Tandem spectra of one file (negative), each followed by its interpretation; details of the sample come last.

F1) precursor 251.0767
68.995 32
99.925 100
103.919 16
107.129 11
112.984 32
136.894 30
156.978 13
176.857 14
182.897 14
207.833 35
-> Reads as inorganic or metal-containing ion. A better scan would help confirm this. Confidence 0.78. The spectrum may be mixed. tR 111 s. Collision energy 40.

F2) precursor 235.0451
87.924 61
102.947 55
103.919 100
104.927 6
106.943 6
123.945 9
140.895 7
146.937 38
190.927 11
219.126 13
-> Reads as inorganic or metal-containing ion. Confidence 0.80. The spectrum may be mixed. tR 112 s. Collision energy 40.

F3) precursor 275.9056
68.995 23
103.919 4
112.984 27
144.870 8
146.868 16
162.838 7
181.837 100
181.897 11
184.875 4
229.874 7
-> Reads as inorganic or metal-containing ion. Confidence 0.80. The spectrum may be mixed. tR 114 s. Collision energy 40.

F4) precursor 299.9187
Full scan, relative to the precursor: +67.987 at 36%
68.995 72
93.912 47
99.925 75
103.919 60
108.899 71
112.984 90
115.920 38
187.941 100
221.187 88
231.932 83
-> Reads as inorganic or metal-containing ion. Confidence 0.80. tR 114 s. Collision energy 40.

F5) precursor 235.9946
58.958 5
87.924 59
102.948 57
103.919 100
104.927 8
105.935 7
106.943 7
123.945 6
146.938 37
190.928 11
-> Reads as inorganic or metal-containing ion. Confidence 0.80. The spectrum may be mixed. tR 113 s. Collision energy 40.

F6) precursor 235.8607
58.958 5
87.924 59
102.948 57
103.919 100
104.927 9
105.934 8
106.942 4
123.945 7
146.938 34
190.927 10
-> Reads as inorganic or metal-containing ion. Confidence 0.80. The spectrum may be mixed. tR 115 s. Collision energy 40.

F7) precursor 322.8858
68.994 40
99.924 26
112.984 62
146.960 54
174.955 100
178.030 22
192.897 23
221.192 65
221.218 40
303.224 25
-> Reads as inorganic or metal-containing ion. A better scan would help confirm this. Confidence 0.78. tR 111 s. Collision energy 40.

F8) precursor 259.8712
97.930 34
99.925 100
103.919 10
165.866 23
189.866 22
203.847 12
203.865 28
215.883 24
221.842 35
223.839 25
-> Reads as inorganic or metal-containing ion. Confidence 0.80. The spectrum may be mixed. tR 117 s. Collision energy 40.

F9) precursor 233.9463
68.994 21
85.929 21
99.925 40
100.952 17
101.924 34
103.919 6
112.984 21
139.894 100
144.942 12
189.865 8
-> Reads as inorganic or metal-containing ion. Confidence 0.80. The spectrum may be mixed. tR 111 s. Collision energy 40.

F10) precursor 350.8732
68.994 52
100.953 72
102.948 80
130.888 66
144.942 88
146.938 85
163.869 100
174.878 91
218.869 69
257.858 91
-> Reads as inorganic or metal-containing ion. Confidence 0.65. The spectrum may be mixed. tR 116 s. Collision energy 40.

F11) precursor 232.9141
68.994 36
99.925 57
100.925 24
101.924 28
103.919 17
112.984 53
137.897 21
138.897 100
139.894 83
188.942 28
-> Reads as inorganic or metal-containing ion. Confidence 0.80. The spectrum may be mixed. tR 114 s. Collision energy 40.

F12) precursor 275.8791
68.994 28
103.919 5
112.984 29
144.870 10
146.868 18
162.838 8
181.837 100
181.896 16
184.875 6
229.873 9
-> Reads as inorganic or metal-containing ion. Confidence 0.80. The spectrum may be mixed. tR 116 s. Collision energy 40.

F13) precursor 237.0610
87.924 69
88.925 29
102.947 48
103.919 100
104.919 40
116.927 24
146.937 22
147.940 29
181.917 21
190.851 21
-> Reads as inorganic or metal-containing ion. Confidence 0.80. The spectrum may be mixed. tR 111 s. Collision energy 40.

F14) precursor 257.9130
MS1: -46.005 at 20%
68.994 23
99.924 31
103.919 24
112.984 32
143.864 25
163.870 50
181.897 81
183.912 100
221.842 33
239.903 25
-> Reads as inorganic or metal-containing ion. Confidence 0.80. tR 112 s. Collision energy 40.

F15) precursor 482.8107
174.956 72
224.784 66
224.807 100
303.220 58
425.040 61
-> Reads as inorganic or metal-containing ion. Confidence 0.65. tR 113 s. Collision energy 40.

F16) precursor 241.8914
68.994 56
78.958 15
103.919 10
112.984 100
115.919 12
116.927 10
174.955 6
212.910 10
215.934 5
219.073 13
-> Reads as inorganic or metal-containing ion. Confidence 0.80. The spectrum may be mixed. tR 111 s. Collision energy 40.

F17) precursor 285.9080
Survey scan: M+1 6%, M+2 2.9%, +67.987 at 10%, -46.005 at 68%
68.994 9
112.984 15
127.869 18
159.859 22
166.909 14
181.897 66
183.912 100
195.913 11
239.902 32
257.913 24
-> Reads as inorganic or metal-containing ion. Confidence 0.80. tR 117 s. Collision energy 40.

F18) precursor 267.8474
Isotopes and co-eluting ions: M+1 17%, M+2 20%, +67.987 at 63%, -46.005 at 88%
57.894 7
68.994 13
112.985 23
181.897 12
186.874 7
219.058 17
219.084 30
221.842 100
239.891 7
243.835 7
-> Reads as inorganic or metal-containing ion. Confidence 0.80. tR 117 s. Collision energy 40.

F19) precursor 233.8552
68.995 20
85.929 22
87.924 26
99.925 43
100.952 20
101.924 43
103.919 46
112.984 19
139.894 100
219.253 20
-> Reads as inorganic or metal-containing ion. A better scan would help confirm this. Confidence 0.78. The spectrum may be mixed. tR 117 s. Collision energy 40.

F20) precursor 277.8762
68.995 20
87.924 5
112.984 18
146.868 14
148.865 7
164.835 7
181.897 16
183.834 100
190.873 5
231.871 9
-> Reads as inorganic or metal-containing ion. Confidence 0.80. The spectrum may be mixed. tR 116 s. Collision energy 40.

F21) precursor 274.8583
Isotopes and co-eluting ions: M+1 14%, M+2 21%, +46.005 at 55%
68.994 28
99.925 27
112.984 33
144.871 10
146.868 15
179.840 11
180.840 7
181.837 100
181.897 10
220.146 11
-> Reads as inorganic or metal-containing ion. Confidence 0.80. tR 112 s. Collision energy 40.

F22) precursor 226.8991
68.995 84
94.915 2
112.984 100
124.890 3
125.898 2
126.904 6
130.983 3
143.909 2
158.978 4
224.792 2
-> Reads as inorganic or metal-containing ion. Confidence 0.80. The spectrum may be mixed. tR 114 s. Collision energy 40.

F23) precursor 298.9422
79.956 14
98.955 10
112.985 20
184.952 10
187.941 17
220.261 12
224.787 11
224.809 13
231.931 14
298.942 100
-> Reads as inorganic or metal-containing ion. Confidence 0.65. tR 117 s. Collision energy 40.

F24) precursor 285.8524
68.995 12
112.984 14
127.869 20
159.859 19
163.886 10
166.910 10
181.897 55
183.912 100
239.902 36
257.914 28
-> Reads as inorganic or metal-containing ion. Confidence 0.80. The spectrum may be mixed. tR 116 s. Collision energy 40.

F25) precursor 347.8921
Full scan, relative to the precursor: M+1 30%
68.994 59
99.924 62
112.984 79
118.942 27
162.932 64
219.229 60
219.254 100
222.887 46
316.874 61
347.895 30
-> Reads as inorganic or metal-containing ion. Confidence 0.80. tR 112 s. Collision energy 40.

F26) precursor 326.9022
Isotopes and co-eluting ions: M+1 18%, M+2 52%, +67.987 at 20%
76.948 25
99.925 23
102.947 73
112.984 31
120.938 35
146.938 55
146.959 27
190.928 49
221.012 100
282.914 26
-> Reads as inorganic or metal-containing ion. Confidence 0.65. tR 117 s. Collision energy 40.

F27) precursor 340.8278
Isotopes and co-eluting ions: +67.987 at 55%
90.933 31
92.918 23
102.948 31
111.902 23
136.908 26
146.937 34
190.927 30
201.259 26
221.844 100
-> Reads as inorganic or metal-containing ion. Confidence 0.65. tR 112 s. Collision energy 40.

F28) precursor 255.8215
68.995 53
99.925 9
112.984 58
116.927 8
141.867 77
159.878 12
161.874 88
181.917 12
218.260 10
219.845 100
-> Reads as inorganic or metal-containing ion. Confidence 0.80. The spectrum may be mixed. tR 113 s. Collision energy 40.

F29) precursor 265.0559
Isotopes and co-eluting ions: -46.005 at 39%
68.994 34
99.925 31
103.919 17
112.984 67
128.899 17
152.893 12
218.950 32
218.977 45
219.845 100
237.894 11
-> Reads as inorganic or metal-containing ion. Confidence 0.80. tR 113 s. Collision energy 40.

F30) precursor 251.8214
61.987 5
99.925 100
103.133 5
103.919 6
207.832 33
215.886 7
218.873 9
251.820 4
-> Reads as inorganic or metal-containing ion. Confidence 0.80. The spectrum may be mixed. tR 114 s. Collision energy 40.

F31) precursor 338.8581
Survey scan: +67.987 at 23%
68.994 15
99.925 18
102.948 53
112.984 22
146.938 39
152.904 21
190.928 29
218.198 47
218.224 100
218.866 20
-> Reads as inorganic or metal-containing ion. Confidence 0.65. tR 113 s. Collision energy 40.

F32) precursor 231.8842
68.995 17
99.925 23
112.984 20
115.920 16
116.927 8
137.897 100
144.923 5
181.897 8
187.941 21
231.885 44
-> Reads as inorganic or metal-containing ion. Confidence 0.80. The spectrum may be mixed. tR 114 s. Collision energy 40.

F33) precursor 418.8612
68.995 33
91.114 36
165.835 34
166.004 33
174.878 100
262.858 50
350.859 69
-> Reads as inorganic or metal-containing ion. Confidence 0.65. The spectrum may be mixed. tR 117 s. Collision energy 40.

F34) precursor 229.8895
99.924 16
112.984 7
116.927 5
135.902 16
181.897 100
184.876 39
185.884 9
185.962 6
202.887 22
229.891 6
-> Reads as inorganic or metal-containing ion. Confidence 0.80. The spectrum may be mixed. tR 115 s. Collision energy 40.

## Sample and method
Source: Edwardsiella tarda
MS platform: Agilent 6470A
Treatment: exogenous L-arginine
Material: Bacterial cells
Strain: ATCC 15947
Time: 5 h
Medium: M9 minimal medium
Run details: sample source: Wild-type
Data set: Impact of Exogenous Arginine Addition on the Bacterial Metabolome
